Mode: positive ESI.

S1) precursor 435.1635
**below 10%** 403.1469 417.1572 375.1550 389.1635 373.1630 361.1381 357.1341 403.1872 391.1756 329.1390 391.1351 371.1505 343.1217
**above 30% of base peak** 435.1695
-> No formula scored well. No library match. Elutes at 286 s.

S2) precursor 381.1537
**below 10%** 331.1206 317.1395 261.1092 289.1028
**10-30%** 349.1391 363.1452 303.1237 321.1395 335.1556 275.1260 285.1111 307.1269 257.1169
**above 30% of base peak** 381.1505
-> C19H25O8+; most likely C19H24O8 as [M+H]+. No structure assigned. Elutes at 284 s.

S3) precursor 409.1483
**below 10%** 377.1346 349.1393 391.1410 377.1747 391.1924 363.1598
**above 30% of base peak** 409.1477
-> The ion is C20H25O9+. This scan alone may not settle the call. Elutes at 266 s.

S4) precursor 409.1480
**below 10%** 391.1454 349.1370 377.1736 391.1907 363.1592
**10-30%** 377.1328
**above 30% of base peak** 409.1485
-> Best ion formula, uncertain: C20H25O9+. This scan alone may not settle the call. Elutes at 256 s.

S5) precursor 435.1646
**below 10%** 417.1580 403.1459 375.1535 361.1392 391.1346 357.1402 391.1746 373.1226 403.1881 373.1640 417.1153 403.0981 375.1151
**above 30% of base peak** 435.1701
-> Neutral losses: CO2 to 391.1746. No formula scored well. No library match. Elutes at 277 s.

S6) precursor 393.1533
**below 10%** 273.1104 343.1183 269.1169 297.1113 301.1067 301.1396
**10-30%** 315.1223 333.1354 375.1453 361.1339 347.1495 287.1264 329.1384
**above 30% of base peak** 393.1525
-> C20H25O8+; most likely C20H24O8 as [M+H]+. No structure assigned. (p = 0.84). Elutes at 308 s.
Assigned peaks: 269.1169 = C17H17O3+; 273.1104 = C16H17O4+; 287.1264 = C17H19O4+; 297.1113 = C18H17O4+; 301.1067 = C17H17O5+; 315.1223 = C18H19O5+; 393.1525 = C20H25O8+ (precursor)

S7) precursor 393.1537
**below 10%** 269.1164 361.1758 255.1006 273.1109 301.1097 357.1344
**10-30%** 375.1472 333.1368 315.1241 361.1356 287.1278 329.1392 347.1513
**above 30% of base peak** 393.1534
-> The ion is C20H25O8+. This scan alone may not settle the call. Elutes at 297 s.

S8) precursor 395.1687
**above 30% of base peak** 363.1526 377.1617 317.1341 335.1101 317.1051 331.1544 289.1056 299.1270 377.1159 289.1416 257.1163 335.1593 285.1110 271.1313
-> C20H27O8+; most likely C20H26O8 as [M+H]+. No structure assigned. Elutes at 296 s.

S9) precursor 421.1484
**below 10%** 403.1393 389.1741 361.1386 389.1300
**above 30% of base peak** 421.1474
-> The ion is C21H25O9+. This scan alone may not settle the call. Elutes at 269 s.

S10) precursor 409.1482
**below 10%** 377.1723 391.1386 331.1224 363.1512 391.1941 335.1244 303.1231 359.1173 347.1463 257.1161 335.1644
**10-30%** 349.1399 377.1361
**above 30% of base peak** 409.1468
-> The ion is C20H25O9+. This scan alone may not settle the call. Elutes at 278 s.

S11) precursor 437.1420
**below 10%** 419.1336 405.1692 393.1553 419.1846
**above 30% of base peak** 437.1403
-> The ion is C21H25O10+. This scan alone may not settle the call. Elutes at 245 s.

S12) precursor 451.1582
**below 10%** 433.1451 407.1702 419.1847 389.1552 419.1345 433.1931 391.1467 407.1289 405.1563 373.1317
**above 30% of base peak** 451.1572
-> The ion is C22H27O10+. This scan alone may not settle the call. Elutes at 294 s.

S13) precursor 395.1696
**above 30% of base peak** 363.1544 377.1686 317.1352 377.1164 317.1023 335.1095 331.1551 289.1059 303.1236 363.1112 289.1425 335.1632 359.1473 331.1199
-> The ion is C20H27O8+. This scan alone may not settle the call. Elutes at 287 s.

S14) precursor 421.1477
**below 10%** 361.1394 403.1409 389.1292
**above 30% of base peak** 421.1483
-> Best ion formula, uncertain: C21H25O9+. This scan alone may not settle the call. Elutes at 273 s.

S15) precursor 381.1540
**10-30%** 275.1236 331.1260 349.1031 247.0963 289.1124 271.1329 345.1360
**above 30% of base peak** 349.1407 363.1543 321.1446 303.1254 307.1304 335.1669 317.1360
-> The ion is C19H25O8+. This scan alone may not settle the call. Elutes at 259 s.

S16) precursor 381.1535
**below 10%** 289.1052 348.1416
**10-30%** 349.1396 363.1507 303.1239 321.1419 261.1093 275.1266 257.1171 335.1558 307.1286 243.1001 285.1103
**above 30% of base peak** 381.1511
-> C19H25O8+; most likely C19H24O8 as [M+H]+. No structure assigned. Elutes at 286 s.

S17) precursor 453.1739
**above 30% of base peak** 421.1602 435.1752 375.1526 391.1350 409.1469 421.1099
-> Best ion formula, uncertain: C22H29O10+. Another ion of the same compound would help confirm this. Elutes at 279 s.

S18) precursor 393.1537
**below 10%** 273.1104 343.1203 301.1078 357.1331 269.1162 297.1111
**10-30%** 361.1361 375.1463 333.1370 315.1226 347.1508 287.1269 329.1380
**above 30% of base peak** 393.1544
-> C20H25O8+; most likely C20H24O8 as [M+H]+. No structure assigned. Elutes at 285 s.

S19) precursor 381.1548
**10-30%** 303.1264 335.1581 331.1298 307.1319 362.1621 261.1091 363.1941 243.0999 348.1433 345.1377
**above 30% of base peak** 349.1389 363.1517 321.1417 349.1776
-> Best ion formula, uncertain: C19H25O8+. This scan alone may not settle the call. Elutes at 258 s.

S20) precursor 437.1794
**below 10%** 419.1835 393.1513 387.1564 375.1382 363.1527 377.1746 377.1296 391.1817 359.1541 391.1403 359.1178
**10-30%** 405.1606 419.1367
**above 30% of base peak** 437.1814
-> Best ion formula, uncertain: C22H29O9+. Another ion of the same compound would help confirm this. Elutes at 296 s.

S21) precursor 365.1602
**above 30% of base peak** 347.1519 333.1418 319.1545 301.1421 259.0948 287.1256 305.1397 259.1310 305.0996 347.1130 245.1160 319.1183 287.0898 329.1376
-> Neutral losses: 2 H2O to 329.1376, CH2O2 to 319.1545, C2H6O to 319.1183, C2H4O2 to 305.1397. No formula scored well. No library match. Elutes at 282 s.

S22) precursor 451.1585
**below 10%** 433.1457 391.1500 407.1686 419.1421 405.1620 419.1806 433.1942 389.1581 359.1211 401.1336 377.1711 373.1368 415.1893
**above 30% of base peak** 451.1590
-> The ion is C22H27O10+. This scan alone may not settle the call. Elutes at 281 s.

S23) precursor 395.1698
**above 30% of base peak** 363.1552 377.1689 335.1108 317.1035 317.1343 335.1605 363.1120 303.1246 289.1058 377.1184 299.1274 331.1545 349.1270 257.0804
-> C20H27O8+; most likely C20H26O8 as [M+H]+. No structure assigned. Elutes at 277 s.

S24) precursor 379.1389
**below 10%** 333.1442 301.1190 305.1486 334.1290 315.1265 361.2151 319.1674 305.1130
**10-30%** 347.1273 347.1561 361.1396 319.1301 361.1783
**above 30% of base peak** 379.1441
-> No formula scored well. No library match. Elutes at 246 s.

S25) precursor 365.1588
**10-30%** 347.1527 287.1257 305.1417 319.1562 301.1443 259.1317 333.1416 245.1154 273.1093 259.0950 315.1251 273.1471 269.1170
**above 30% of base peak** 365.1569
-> C19H25O7+; most likely C19H24O7 as [M+H]+. No structure assigned. (p = 0.97). Elutes at 310 s.
Assigned peaks: 245.1154 = C15H17O3+; 259.0950 = C15H15O4+; 259.1317 = C16H19O3+; 269.1170 = C17H17O3+; 273.1471 = C17H21O3+; 287.1257 = C17H19O4+; 365.1569 = C19H25O7+ (precursor)

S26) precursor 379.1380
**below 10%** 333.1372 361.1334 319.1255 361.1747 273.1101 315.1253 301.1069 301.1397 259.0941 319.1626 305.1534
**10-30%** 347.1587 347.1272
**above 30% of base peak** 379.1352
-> The ion is C19H23O8+. This scan alone may not settle the call. Elutes at 279 s.

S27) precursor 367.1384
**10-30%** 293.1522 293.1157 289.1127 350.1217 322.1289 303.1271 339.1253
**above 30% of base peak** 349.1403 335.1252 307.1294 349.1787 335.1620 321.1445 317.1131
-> Likely metal adduct ion. (p = 0.51). Elutes at 233 s.

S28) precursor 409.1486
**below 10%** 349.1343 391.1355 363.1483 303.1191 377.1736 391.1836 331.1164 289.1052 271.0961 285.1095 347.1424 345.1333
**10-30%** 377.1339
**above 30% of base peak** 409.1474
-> Best ion formula, uncertain: C20H25O9+. Elutes at 280 s.

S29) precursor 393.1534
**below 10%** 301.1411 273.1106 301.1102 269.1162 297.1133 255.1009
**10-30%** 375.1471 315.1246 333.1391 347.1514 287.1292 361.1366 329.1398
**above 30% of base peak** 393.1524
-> The ion is C20H25O8+. This scan alone may not settle the call. Elutes at 304 s.

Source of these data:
Source given for the study: environmental samples
MS platform: Q Exactive
Sample: setting: Eastern Tropical North Pacific, deep water (>500 m); material: deep seawater dissolved organic matter
Title: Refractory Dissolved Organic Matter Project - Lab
Keywords: dissolved organic matter
